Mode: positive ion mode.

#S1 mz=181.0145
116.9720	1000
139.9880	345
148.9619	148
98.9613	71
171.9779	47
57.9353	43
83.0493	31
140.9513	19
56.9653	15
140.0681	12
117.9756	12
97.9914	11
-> Likely inorganic or metal-containing ion. Confidence 0.80. It comes off at 318 s.

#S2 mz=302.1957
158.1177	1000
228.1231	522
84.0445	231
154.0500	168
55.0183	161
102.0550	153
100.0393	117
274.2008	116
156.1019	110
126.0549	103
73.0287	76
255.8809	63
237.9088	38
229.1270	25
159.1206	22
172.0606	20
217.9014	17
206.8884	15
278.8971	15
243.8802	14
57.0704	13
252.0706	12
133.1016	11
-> C15H28NO5+; most likely C15H27NO5 as [M+H]+. No structure assigned. Confidence 0.87. It comes off at 320 s.
Fragment ions: 274.2008 = C14H28NO4+ (CO lost); 228.1231 = C11H18NO4+ (C4H10O lost); 158.1177 = C8H16NO2+; 156.1019 = C8H14NO2+; 154.0500 = C7H8NO3+; 126.0549 = C6H8NO2+; 102.0550 = C4H8NO2+; 100.0393 = C4H6NO2+; 84.0445 = C4H6NO+; 73.0287 = C3H5O2+; 55.0183 = C3H3O+

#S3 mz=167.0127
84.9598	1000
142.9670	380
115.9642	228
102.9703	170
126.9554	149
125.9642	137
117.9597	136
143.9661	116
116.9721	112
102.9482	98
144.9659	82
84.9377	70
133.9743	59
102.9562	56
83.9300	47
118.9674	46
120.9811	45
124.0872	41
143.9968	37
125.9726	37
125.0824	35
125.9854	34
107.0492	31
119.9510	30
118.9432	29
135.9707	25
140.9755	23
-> Likely inorganic or metal-containing ion. Confidence 0.80. It comes off at 320 s.

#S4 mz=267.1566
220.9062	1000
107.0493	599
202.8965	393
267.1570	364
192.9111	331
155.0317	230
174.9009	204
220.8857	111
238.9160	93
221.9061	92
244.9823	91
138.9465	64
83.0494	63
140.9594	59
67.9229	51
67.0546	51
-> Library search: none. Formula: undetermined. Low-mass fragments fit 83.0494 C5H7O+, 67.0546 C5H7+. It comes off at 320 s.

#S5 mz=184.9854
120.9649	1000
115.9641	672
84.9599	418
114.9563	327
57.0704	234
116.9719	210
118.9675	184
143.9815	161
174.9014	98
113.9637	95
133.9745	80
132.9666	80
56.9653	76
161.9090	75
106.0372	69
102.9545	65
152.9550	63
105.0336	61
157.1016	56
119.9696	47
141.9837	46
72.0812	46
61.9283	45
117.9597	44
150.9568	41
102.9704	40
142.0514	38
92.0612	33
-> Likely inorganic or metal-containing ion. Confidence 0.80. It comes off at 321 s.

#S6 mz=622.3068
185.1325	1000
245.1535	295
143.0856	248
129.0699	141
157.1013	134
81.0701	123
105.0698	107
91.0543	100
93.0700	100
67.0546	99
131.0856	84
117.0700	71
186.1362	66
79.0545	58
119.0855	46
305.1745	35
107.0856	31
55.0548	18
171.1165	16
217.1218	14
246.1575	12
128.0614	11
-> Ion formula probably C28H48NO14+. Likely class: Prenol lipids. Confidence 0.76. It comes off at 321 s.
Fragment ions: 245.1535 = C16H21O2+; 185.1325 = C14H17+; 157.1013 = C12H13+; 143.0856 = C11H11+; 131.0856 = C10H11+; 129.0699 = C10H9+; 119.0855 = C9H11+; 117.0700 = C9H9+; 105.0698 = C8H9+; 93.0700 = C7H9+; 91.0543 = C7H7+; 81.0701 = C6H9+; 79.0545 = C6H7+; 67.0546 = C5H7+
Structure candidates for C28H44O14 [M+NH4]+, most likely first: C=C(C(=O)OC)C1CCC2(C)C(OC3OC(CO)C(O)C(O)C3O)CCC(=C)C2C1OC1OC(CO)C(O)C(O)C1O (in silico) (7%); C=C(C(=O)OC)C1CCC2(C)C(OC3OC(CO)C(OC4OC(CO)C(O)C(O)C4O)C(O)C3O)CCC(=C)C2C1O (in silico) (3%); something else (90%)

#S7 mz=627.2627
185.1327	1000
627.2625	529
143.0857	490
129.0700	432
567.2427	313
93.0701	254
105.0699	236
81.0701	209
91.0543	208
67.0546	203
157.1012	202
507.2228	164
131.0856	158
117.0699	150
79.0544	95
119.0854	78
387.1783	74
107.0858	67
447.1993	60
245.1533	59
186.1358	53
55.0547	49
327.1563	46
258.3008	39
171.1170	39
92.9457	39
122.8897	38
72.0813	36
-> Ion formula probably C28H44NaO14+. This ion alone may not settle the call. Confidence 0.75. It comes off at 321 s.
Fragment ions: 627.2625 = C28H44NaO14+ precursor; 567.2427 = C26H40NaO12+ (C2H4O2 lost); 447.1993 = C22H32NaO8+; 387.1783 = C20H28NaO6+; 327.1563 = C18H24NaO4+; 245.1533 = C16H21O2+; 185.1327 = C14H17+; 157.1012 = C12H13+; 143.0857 = C11H11+; 131.0856 = C10H11+; 129.0700 = C10H9+; 119.0854 = C9H11+; 117.0699 = C9H9+; 107.0858 = C8H11+; 105.0699 = C8H9+; 93.0701 = C7H9+; 91.0543 = C7H7+; 81.0701 = C6H9+; 79.0544 = C6H7+; 67.0546 = C5H7+; 55.0547 = C4H7+

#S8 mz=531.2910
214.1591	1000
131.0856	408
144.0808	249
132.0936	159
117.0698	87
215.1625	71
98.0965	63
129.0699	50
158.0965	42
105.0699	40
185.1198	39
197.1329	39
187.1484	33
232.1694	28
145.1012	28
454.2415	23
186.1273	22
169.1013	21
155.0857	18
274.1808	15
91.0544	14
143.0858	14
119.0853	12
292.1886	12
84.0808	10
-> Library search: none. Tentative formulas, best first: C25H43N2O10+ (score 0.57, explains 93%). Under C25H43N2O10+: fragment formulas: 214.1591 C15H20N+, 158.0965 C11H12N+, 144.0808 C10H10N+, 131.0856 C10H11+, 129.0699 C10H9+, 117.0698 C9H9+, 105.0699 C8H9+, 98.0965 C6H12N+. It comes off at 322 s.

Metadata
Organism: Mus musculus
Instrument: Q Exactive
Preparation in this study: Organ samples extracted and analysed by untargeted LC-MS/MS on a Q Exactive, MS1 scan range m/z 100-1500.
Material: heart
Sex: female
Title: ABX 3D Mouse Plates 22-28
Keywords: 3DMouse
